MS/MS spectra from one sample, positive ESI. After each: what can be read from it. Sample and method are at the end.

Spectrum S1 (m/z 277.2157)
strong (>30%): 277.215 [C18H29O2+ precursor] 93.070 [C7H9+]
medium (5-30%): 135.117 [C10H15+] 67.055 [C5H7+] 107.086 [C8H11+] 81.070 [C6H9+] 149.133 [C11H17+] 133.101 [C10H13+] 147.117 [C11H15+] 105.070 [C8H9+] 121.101 [C9H13+] 119.086 [C9H11+] 163.148 [C12H19+] 95.085 [C7H11+]
Annotation: Probably FA 18:3;O, C18H30O3, as [M+H-H2O]+. (p = 0.70). Observed at 6.7 min.

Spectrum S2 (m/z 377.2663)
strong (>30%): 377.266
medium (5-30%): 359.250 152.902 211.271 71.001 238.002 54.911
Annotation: Ion formula probably C21H38NaO4+. This ion alone may not settle the call. Observed at 7.3 min.

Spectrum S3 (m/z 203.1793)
strong (>30%): 203.180 [C15H23+ precursor] 111.969 147.117 [C11H15+] 133.101 [C10H13+]
medium (5-30%): 112.967 161.133 [C12H17+] 105.070 [C8H9+] 119.086 [C9H11+] 95.086 [C7H11+] 129.979 109.101 [C8H13+] 107.086 [C8H11+] 172.857 81.105
Annotation: Composition C15H23+; not identified further. (p = 1.00). Observed at 7.7 min.

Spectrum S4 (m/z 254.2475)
strong (>30%): 226.253 [C15H32N+] 254.247 [C16H32NO+ precursor]
medium (5-30%): 80.948 100.112 [C6H14N+]
Annotation: Ion C16H32NO+, likely [M+H]+ of C16H31NO; structure open. (p = 0.75). Observed at 7.8 min.

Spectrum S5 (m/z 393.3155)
strong (>30%): 393.315 [C28H41O+ precursor] 268.182 [C19H24O+•] 69.070 [C5H9+]
medium (5-30%): 83.085 [C6H11+]
weak (<5%): 149.822
Annotation: Ion formula probably C28H41O+. Class: Steroids and steroid derivatives. (p = 0.63). Observed at 9.6 min.
Structure candidates for C28H40O [M+H]+, most likely first: CC(C)C(C)C=CC(C)C1CC=C2C3=C(CCC21C)C1(C)CCC(=O)C=C1CC3 (in silico): 0.16 | something else: 0.84

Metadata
Organism: Mus musculus
MS platform: Q Exactive
Study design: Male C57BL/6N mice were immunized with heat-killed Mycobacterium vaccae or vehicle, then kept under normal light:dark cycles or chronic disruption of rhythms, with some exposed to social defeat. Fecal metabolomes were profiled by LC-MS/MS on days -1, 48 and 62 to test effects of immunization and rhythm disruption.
Sample metadata: material: feces; latitude and longitude as deposited: 40.10 N, 107.25 W; treatment: heat-killed Mycobacterium vaccae immunization (vs vehicle); social defeat: SHC; strain: C57BL/6N; method: C18 reverse phase, positive mode, Q Exactive; setting: chronic disruption of rhythms; time: day -1
Study: ONR Primary - Stool
Repository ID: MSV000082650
